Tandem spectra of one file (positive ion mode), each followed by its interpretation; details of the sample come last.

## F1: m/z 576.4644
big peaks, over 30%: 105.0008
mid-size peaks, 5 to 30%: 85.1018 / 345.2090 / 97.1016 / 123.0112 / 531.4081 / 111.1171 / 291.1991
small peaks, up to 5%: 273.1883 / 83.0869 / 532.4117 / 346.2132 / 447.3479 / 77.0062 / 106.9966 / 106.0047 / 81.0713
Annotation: C32H66NO5S+; most likely C32H62O5S as [M+NH4]+. No structure assigned. Class: Carboxylic acids and derivatives. RT = 6.6 min.
Peak assignments: 85.1018: C6H13+; 97.1016: C7H13+; 105.0008: C3H5O2S+; 111.1171: C8H15+; 123.0112: C3H7O3S+; 273.1883: C15H29O2S+; 291.1991: C15H31O3S+; 531.4081: C30H59O5S+ loss of C2H7N
Chance of each structure for C32H62O5S [M+NH4]+: CCCCCCCCCCCCCCOC(=O)CCS(=O)CCC(=O)OCCCCCCCCCCCC (in silico), p=19%; none of these, p=81%

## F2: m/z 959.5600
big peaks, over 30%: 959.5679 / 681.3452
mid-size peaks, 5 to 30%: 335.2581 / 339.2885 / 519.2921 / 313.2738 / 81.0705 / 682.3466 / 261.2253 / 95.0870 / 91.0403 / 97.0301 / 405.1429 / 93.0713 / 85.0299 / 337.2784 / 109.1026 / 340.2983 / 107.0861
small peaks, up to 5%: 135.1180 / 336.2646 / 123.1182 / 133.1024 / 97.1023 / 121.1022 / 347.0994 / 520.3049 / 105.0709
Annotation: By mass alone: 121.1022 C9H13+, 107.0861 C8H11+, 81.0705 C6H9+. Formula: undetermined. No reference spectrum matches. RT = 6.7 min

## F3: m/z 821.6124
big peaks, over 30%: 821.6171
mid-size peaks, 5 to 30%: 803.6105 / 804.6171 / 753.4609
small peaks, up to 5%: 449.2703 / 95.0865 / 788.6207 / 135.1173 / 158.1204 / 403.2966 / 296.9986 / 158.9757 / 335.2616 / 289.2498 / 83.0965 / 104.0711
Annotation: Tentative composition C46H86NaO10+. This ion alone may not settle the call. RT = 6.7 min

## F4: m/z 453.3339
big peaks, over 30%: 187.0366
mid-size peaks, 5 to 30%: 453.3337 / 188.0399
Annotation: Tentative composition C28H46NaO3+. RT = 6.7 min.
Peak assignments: 187.0366: C9H8NaO3+; 453.3337: precursor
Chance of each structure for C28H46O3 [M+Na]+: Cc1c(O)cc2c(c1C=O)OC(C)(CCCC(C)CCCC(C)CCCC(C)C)CC2, p=11%; Cc1cc(O)c(C=O)c2c1OC(C)(CCCC(C)CCCC(C)CCCC(C)C)CC2, p=10%; CC(=O)c1c(O)ccc2c1OC(C)(CCCC(C)CCCC(C)CCCC(C)C)CC2, p=6%; CC(=O)c1cc2c(cc1O)OC(C)(CCCC(C)CCCC(C)CCCC(C)C)CC2, p=4%; none of these, p=69%

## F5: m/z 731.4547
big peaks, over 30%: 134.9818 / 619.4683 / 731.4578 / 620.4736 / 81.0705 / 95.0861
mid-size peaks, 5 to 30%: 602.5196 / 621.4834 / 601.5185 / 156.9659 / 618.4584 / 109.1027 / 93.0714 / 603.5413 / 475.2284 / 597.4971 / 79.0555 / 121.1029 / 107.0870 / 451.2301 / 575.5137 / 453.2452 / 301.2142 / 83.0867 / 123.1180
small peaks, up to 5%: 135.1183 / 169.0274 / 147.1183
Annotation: By mass alone: 95.0861 C7H11+, 81.0705 C6H9+. Formula: undetermined. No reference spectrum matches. RT = 6.7 min

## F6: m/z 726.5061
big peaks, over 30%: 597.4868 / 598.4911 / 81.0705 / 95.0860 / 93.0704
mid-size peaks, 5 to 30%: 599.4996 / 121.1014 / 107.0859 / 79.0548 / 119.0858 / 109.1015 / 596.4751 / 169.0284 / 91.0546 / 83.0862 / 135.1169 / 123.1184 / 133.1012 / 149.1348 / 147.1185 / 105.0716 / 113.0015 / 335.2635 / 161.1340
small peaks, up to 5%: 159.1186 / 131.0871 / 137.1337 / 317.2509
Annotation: Tentative composition C38H74NNaO8P+. This ion alone may not settle the call. RT = 6.7 min.
Peak assignments: 79.0548: C6H7+; 81.0705: C6H9+; 83.0862: C6H11+; 91.0546: C7H7+; 93.0704: C7H9+; 95.0860: C7H11+; 107.0859: C8H11+; 109.1015: C8H13+; 119.0858: C9H11+; 121.1014: C9H13+; 133.1012: C10H13+; 135.1169: C10H15+; 599.4996: C37H68NaO4+

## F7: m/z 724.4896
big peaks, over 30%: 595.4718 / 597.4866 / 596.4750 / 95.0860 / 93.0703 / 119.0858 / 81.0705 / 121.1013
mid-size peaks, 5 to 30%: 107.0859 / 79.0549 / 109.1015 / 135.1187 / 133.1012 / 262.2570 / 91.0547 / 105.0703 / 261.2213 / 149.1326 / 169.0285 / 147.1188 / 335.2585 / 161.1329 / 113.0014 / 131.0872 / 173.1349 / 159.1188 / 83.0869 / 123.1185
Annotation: Tentative composition C40H71NO8P+. RT = 6.7 min.
Peak assignments: 79.0549: C6H7+; 81.0705: C6H9+; 91.0547: C7H7+; 93.0703: C7H9+; 95.0860: C7H11+; 105.0703: C8H9+; 107.0859: C8H11+; 109.1015: C8H13+; 119.0858: C9H11+; 121.1013: C9H13+; 133.1012: C10H13+; 149.1326: C11H17+; 161.1329: C12H17+; 261.2213: C18H29O+; 335.2585: C21H35O3+; 597.4866: C39H65O4+

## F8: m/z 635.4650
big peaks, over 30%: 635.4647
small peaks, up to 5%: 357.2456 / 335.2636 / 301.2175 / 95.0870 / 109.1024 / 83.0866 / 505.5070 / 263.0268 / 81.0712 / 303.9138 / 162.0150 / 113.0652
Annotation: Composition C39H64NaO5+; not identified further. This ion alone may not settle the call. RT = 6.8 min

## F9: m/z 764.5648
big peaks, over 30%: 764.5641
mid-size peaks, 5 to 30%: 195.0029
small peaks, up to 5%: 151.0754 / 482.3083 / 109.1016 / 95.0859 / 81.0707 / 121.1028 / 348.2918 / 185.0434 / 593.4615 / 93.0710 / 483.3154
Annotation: Composition C42H79NNaO9+; not identified further. This ion alone may not settle the call. RT = 6.8 min.
Peak assignments: 81.0707: C6H9+; 93.0710: C7H9+; 95.0859: C7H11+; 109.1016: C8H13+; 151.0754: C9H11O2+; 185.0434: C6H10NaO5+; 348.2918: C22H38NO2+; 482.3083: C24H45NNaO7+; 593.4615: C32H65O9+; 764.5641: precursor

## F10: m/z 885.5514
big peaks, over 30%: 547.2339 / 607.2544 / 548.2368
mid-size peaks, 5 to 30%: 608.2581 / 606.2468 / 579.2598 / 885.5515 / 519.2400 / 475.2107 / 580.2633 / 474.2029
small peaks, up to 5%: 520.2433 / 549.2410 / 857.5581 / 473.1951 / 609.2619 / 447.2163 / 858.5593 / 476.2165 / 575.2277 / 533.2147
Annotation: C55H73N4O6+; most likely C55H72N4O6 as [M+H]+. No structure assigned. Class: Tetrapyrroles and derivatives. RT = 6.8 min.
Peak assignments: 474.2029: C27H28N3O5+; 519.2400: C32H31N4O3+; 547.2339: C33H31N4O4+; 579.2598: C34H35N4O5+; 606.2468: C35H34N4O6+•; 607.2544: C35H35N4O6+; 857.5581: C54H73N4O5+ loss of CO; 885.5515: precursor
Chance of each structure for C55H72N4O6 [M+H]+: C=CC1=C(C)C2=NC1=CC1=NC(=C(CC)C1=CO)C=c1[nH]c3c(c1C)C(=O)C(C(=O)OC)C=3C1=NC(=C2)C(C)C1CCC(=O)OCC=C(C)CCCC(C)CCCC(C)CCCC(C)C, p=30%; C=CC1=C(C)C2=NC1=CC1=NC(=CC3=NC4=C(C5=NC(=C2)C(C)C5CCC(=O)OCC=C(C)CCCC(C)CCCC(C)CCCC(C)C)C(O)(C(=O)OC)C(=O)C4=C3C)C(CC)=C1C, p=7%; C=CC1=C2C=C3N=C(C=c4[nH]c5c(c4C)C(=O)C(C(=O)OC)C=5C4=NC(=CC(=N2)C1=CO)C(C)C4CCC(=O)OCC=C(C)CCCC(C)CCCC(C)CCCC(C)C)C(CC)=C3C, p=4%; none of these, p=59%

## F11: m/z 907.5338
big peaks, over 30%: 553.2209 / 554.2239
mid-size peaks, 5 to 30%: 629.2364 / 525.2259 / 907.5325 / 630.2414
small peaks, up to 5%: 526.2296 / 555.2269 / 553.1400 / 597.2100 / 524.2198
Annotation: Tentative composition C55H72N4NaO6+. RT = 6.8 min.
Peak assignments: 553.2209: C33H30N4NaO3+; 629.2364: C35H34N4NaO6+; 907.5325: precursor
Chance of each structure for C55H72N4O6 [M+Na]+: Pheophytin-b, C=Cc1c(C)c2cc3nc(c4c5[nH]c(cc6nc(cc1[nH]2)C(C=O)=C6CC)c(C)c5C(=O)C4C(=O)OC)C(CCC(=O)OCC=C(C)CCCC(C)CCCC(C)CCCC(C)C)C3C, p=13%; none of these, p=87%

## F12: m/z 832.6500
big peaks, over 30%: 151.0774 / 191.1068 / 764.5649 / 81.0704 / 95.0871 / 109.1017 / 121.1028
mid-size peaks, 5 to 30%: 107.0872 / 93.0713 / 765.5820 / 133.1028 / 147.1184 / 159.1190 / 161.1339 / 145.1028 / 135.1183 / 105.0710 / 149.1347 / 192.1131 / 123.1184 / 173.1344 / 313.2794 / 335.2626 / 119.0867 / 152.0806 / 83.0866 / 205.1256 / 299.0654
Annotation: By mass alone: 109.1017 C8H13+, 81.0704 C6H9+. Formula: undetermined. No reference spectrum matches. RT = 6.8 min

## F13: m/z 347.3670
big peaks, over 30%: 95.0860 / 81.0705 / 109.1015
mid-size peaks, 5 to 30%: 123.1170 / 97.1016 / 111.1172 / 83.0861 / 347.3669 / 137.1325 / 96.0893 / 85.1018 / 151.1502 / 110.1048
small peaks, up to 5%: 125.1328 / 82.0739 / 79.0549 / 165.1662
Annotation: Tentative composition C25H47+. RT = 6.9 min.
Peak assignments: 81.0705: C6H9+; 83.0861: C6H11+; 85.1018: C6H13+; 95.0860: C7H11+; 97.1016: C7H13+; 109.1015: C8H13+; 111.1172: C8H15+; 123.1170: C9H15+; 125.1328: C9H17+; 137.1325: C10H17+; 347.3669: precursor

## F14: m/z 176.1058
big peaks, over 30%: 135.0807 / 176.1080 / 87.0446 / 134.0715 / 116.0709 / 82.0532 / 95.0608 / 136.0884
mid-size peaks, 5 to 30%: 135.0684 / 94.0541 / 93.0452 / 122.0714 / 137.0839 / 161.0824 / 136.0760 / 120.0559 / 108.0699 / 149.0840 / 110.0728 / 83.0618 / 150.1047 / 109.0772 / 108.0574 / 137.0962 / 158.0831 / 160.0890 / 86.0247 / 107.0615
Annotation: Tentative composition C11H14NO+. RT = 6.9 min

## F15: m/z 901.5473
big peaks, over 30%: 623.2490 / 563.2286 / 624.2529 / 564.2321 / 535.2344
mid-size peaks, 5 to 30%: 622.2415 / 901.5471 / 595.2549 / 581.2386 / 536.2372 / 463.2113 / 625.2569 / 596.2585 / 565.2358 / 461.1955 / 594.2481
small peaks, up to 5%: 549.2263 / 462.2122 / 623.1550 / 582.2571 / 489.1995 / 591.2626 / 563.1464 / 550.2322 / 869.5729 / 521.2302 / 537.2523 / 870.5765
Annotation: Tentative composition C55H73N4O7+. RT = 6.9 min.
Peak assignments: 463.2113: C28H31O6+; 535.2344: C32H31N4O4+; 563.2286: C33H31N4O5+; 581.2386: C33H33N4O6+; 594.2481: C36H36NO7+; 595.2549: C34H35N4O6+; 622.2415: C35H34N4O7+•; 623.2490: C35H35N4O7+; 901.5471: precursor
Chance of each structure for C55H72N4O7 [M+H]+: C=CC1=C(C)C2=NC1=CC1=NC(=C(CC)C1=CO)C=c1[nH]c3c(c1C)C(=O)C(O)(C(=O)OC)C=3C1=NC(=C2)C(C)C1CCC(=O)OCC=C(C)CCCC(C)CCCC(C)CCCC(C)C, p=27%; none of these, p=73%

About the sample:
Source: Zea mays
MS platform: Q-Exactive
Study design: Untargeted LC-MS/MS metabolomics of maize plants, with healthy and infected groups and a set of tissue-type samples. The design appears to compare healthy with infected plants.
Method: Q-Exactive LC-MS/MS
Health: healthy
Project: 3D-Maize I
